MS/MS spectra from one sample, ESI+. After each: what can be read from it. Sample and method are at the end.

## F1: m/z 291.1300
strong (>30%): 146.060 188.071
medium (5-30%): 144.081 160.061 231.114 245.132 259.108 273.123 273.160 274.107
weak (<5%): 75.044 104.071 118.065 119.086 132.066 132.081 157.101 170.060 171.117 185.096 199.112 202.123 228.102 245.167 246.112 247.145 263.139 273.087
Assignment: Small ions: 160.061 C6H10NO4+. RT = 3.1 min

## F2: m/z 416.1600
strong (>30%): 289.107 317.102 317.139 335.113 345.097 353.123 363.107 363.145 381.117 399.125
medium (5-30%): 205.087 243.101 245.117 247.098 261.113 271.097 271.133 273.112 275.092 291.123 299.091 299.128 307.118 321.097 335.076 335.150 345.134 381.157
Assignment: Unassigned. RT = 3.2 min

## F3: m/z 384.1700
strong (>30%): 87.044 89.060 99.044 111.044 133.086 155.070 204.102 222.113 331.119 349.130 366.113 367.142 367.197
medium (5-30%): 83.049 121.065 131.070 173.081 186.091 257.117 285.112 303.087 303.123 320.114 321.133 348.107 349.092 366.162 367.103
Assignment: Losses from the precursor: NH3 to 367.142. Small ions: 173.081 C8H13O4+, 155.070 C8H11O3+, 133.086 C6H13O3+, 131.070 C6H11O3+, 121.065 C8H9O+, 111.044 C6H7O2+, 99.044 C5H7O2+, 89.060 C4H9O2+, 87.044 C4H7O2+, 83.049 C5H7O+. Possible markers: 133.086 (polyethylene glycol unit), 89.060 (polyethylene glycol unit). RT = 3.2 min

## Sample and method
Source given for the study: environmental samples
Acquired on: Q Exactive
Study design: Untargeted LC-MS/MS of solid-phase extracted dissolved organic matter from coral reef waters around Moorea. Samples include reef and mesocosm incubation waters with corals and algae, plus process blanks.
Sample metadata: material: reef seawater dissolved organic matter (PPL extract); extract: solid-phase extraction (PPL); setting: coral reef, Moorea
Dataset: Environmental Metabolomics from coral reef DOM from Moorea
